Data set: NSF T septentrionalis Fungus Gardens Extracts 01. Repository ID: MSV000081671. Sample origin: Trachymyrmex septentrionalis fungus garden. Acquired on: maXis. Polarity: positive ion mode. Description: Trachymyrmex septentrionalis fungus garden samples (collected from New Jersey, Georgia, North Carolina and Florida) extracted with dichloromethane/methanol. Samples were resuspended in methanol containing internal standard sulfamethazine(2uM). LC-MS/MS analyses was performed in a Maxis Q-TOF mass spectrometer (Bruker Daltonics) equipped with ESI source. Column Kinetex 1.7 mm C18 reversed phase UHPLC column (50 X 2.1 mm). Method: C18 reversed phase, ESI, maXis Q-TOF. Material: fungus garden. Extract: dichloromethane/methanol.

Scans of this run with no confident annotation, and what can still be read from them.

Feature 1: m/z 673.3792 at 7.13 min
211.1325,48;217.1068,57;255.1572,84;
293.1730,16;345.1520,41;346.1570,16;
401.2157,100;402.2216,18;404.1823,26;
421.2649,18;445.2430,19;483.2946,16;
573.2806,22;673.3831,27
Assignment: Composition C34H57O13+; not identified further. This ion alone may not settle the call.

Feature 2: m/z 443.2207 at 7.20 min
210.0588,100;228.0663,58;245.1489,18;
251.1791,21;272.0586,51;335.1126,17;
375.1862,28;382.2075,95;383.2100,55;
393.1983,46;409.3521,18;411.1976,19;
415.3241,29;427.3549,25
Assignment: Tentative composition C21H35N2O6S+.

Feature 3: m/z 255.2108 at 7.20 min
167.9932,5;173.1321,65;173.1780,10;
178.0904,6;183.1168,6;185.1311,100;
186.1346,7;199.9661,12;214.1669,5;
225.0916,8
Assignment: Tentative composition C19H27+. May be an in-source fragment.

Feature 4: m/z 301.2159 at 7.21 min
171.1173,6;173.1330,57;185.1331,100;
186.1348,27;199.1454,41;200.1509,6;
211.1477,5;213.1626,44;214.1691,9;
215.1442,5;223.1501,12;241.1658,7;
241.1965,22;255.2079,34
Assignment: Composition C20H29O2+; not identified further. This scan alone may not settle the call. (p = 0.97).
Peak assignments: 213.1626 C16H21+ | 211.1477 C16H19+ | 185.1331 C14H17+ | 173.1330 C13H17+ | 171.1173 C13H15+
Candidates for C20H28O2 [M+H]+, with the chance of each: dehydroabietic acid, CC(C)c1ccc2c(c1)CCC1C(C)(C(=O)O)CCCC21C, p=0.09 | CC(C)c1ccc2c(c1)CCC1C(C)(OC=O)CCCC21C, p=0.05 | C=C1CC2C1CC=C1C2CCC2C(C)(C(=O)O)CCCC12C, p=0.03 | other, p=0.83

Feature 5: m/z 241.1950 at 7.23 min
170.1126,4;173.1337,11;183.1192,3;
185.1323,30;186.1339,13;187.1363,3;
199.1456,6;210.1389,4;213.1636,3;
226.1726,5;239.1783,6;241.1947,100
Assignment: Tentative composition C18H25+. This scan alone may not settle the call.

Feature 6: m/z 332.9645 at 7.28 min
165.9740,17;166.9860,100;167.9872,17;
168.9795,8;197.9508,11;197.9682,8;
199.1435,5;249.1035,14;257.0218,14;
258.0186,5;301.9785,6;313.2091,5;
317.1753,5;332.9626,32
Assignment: Reads as inorganic or metal-containing ion. (p = 0.80)

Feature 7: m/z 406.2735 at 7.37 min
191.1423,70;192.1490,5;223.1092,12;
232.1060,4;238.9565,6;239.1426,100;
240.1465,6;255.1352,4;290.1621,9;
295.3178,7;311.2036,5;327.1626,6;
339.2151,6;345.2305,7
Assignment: Tentative composition C27H36NO2+. This scan alone may not settle the call. (p = 0.71).
Peak assignments: 239.1426 C17H19O+ | 191.1423 C13H19O+

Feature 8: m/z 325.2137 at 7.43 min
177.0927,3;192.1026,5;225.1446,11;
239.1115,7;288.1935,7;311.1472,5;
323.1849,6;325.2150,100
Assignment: Composition C20H30NaO2+; not identified further. This ion alone may not settle the call.

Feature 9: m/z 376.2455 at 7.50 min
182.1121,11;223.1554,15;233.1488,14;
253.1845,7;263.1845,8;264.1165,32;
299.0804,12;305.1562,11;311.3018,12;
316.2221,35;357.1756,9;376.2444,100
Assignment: Tentative composition C20H35NNaO4+. This scan alone may not settle the call.

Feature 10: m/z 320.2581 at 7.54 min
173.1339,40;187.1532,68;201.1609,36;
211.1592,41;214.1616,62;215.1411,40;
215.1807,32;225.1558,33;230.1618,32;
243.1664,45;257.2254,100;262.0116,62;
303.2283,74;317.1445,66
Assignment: Composition C20H34NO2+; not identified further. Some main peaks are unassigned, so the spectrum may be mixed.

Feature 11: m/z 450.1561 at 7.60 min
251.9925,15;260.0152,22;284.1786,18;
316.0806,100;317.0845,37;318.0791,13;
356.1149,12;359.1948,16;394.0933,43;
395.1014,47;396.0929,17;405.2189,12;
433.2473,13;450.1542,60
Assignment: Tentative composition C26H28NO2S2+. This scan alone may not settle the call. (p = 0.69).
Peak assignments: 450.1542 precursor | 395.1014 C22H21NO2S2+• | 394.0933 C22H20NO2S2+ | 356.1149 C20H22NOS2+ | 316.0806 C17H18NOS2+

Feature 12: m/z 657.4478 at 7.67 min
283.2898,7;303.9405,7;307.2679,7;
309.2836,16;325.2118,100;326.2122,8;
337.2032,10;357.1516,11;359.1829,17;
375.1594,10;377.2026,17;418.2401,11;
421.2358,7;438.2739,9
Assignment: Tentative composition C38H61N2O7+. (p = 0.62).
Peak assignments: 325.2118 C17H29N2O4+

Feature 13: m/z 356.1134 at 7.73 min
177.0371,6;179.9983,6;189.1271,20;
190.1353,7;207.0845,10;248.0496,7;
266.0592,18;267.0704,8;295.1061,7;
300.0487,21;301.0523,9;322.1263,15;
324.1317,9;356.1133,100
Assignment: Tentative composition C20H22NOS2+. This scan alone may not settle the call.

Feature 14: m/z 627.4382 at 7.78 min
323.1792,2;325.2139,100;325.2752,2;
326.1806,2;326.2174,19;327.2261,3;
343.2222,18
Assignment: Tentative composition C40H60NaO4+. This scan alone may not settle the call. (p = 0.80).
Peak assignments: 325.2139 C20H30NaO2+

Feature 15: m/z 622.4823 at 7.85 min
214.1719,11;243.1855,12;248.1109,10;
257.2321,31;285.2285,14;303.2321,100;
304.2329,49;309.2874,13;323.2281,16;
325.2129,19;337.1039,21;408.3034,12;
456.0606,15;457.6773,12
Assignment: Composition C40H64NO4+; not identified further. This scan alone may not settle the call.
